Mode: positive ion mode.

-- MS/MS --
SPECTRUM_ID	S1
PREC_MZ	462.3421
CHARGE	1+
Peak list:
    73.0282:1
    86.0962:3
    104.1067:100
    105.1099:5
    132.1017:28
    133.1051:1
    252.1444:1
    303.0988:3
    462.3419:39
[M+H]+ of C24H47NO7; a weak lead is LDGCC 14:0, CCCCCCCCCCCCCC(=O)OCC(O)COC(OCC[N+](C)(C)C)C(=O)[O-] or something close to it. (p = 0.63). Observed at 16.2 min.
Structure candidates for C24H47NO7 [M+H]+, most likely first: LDGCC 14:0, CCCCCCCCCCCCCC(=O)OCC(O)COC(OCC[N+](C)(C)C)C(=O)[O-], p=63%; none of these, p=37%
Peak formulas, by exact mass: 104.1067 C5H14NO+; 132.1017 C6H14NO2+; 462.3419 C24H48NO7+ (precursor)

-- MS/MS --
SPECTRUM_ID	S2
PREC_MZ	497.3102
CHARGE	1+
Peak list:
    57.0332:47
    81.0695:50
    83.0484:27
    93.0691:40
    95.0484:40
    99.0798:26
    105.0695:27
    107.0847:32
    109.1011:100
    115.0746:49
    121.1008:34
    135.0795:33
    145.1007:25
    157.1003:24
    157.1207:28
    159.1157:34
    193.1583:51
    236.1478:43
Tentative composition C27H45O8+. (p = 0.81). Observed at 16.4 min.
Peak formulas, by exact mass: 57.0332 C3H5O+; 81.0695 C6H9+; 83.0484 C5H7O+; 93.0691 C7H9+; 95.0484 C6H7O+; 99.0798 C6H11O+; 105.0695 C8H9+; 107.0847 C8H11+; 109.1011 C8H13+; 115.0746 C6H11O2+; 121.1008 C9H13+; 135.0795 C9H11O+; 145.1007 C11H13+; 157.1003 C12H13+; 159.1157 C12H15+; 193.1583 C13H21O+

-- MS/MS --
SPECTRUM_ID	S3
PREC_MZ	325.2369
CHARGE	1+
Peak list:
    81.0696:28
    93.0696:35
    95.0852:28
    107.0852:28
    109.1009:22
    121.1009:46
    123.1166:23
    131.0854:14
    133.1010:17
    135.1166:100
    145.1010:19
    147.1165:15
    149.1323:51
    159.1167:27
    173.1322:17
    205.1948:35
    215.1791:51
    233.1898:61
Likely the lipid MG 16:3 (C19H32O4, [M+H]+). (p = 0.88). Observed at 16.5 min.
Peak formulas, by exact mass: 81.0696 C6H9+; 93.0696 C7H9+; 95.0852 C7H11+; 107.0852 C8H11+; 109.1009 C8H13+; 121.1009 C9H13+; 123.1166 C9H15+; 131.0854 C10H11+ (loss of C9H22O4); 133.1010 C10H13+ (loss of C9H20O4); 135.1166 C10H15+ (loss of C9H18O4); 145.1010 C11H13+ (loss of C8H20O4); 147.1165 C11H15+ (loss of C8H18O4); 149.1323 C11H17+ (loss of C8H16O4); 159.1167 C12H15+ (loss of C7H18O4); 173.1322 C13H17+ (loss of C6H16O4); 205.1948 C15H25+ (loss of C4H8O4); 215.1791 C16H23+ (loss of C3H10O4); 233.1898 C16H25O+ (loss of C3H8O3)

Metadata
Source given for the study: environmental samples
Mass spectrometer: Q Exactive
Preparation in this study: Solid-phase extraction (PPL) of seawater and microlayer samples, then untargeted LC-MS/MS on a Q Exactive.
Sample: material: dissolved organic matter; extract: solid-phase extraction (PPL); setting: seaspray mesocosm
Data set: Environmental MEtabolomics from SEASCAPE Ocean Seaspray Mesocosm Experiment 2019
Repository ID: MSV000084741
